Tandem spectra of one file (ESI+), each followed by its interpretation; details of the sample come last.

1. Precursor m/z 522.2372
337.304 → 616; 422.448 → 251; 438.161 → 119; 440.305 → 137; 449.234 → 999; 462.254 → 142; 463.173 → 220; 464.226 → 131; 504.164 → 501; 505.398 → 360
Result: Best ion formula, uncertain: C32H32N3O4+. Some main peaks are unassigned, so the spectrum may be mixed. Retention 732 s.

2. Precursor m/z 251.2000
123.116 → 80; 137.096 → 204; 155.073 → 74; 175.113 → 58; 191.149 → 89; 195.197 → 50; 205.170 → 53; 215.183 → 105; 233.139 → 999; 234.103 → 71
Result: Composition C16H27O2+; not identified further. This scan alone may not settle the call. Some main peaks are unassigned, so the spectrum may be mixed. Retention 759 s.

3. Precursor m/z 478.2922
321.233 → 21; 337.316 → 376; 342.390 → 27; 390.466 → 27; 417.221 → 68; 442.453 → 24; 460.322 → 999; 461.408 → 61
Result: Composition C23H45NO7P+; not identified further. This scan alone may not settle the call. Some main peaks are unassigned, so the spectrum may be mixed. Retention 1039 s.

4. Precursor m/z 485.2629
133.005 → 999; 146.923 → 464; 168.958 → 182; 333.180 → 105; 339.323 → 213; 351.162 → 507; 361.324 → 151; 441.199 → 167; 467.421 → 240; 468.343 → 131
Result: Best ion formula, uncertain: C23H43NaO7P+. Another ion of the same compound would help confirm this. Retention 1194 s.

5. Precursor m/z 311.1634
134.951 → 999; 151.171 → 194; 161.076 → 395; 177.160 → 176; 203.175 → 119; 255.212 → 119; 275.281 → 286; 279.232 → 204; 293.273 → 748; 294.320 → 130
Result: Composition C20H23O3+; not identified further. This scan alone may not settle the call. Retention 1259 s.

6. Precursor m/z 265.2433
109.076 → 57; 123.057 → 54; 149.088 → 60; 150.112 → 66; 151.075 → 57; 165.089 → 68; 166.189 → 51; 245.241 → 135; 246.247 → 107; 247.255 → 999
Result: No confident formula. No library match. Retention 1285 s.

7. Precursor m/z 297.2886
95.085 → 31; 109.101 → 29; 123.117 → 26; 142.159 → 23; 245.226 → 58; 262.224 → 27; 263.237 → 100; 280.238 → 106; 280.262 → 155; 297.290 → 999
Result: Ion C18H37N2O+, likely [M+H]+ of C18H36N2O; structure open. Retention 1497 s.
Peaks: 297.290 C18H37N2O+ (precursor); 280.262 C18H34NO+ (NH3 lost); 142.159 C9H20N+; 123.117 C9H15+; 109.101 C8H13+; 95.085 C7H11+
Candidates for C18H36N2O [M+H]+, with the chance of each: 18-aminooctadec-9-enamide, NCCCCCCCCC=CCCCCCCCC(N)=O (0.28); other (0.72)

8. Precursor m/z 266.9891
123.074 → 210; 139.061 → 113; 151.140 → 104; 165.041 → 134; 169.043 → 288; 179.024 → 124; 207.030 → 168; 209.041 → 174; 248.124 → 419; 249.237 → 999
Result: Reads as inorganic or metal-containing ion. This scan alone may not settle the call. Retention 1776 s.

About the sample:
Organism or sample type: Homo sapiens
MS platform: LTQ Orbitrap Velos
This injection: material: Calu-3 2B4 cells; time: 3 hours; treatment: MERS-CoV delta35 mutant infection; method: lipidomics, positive mode
Dataset: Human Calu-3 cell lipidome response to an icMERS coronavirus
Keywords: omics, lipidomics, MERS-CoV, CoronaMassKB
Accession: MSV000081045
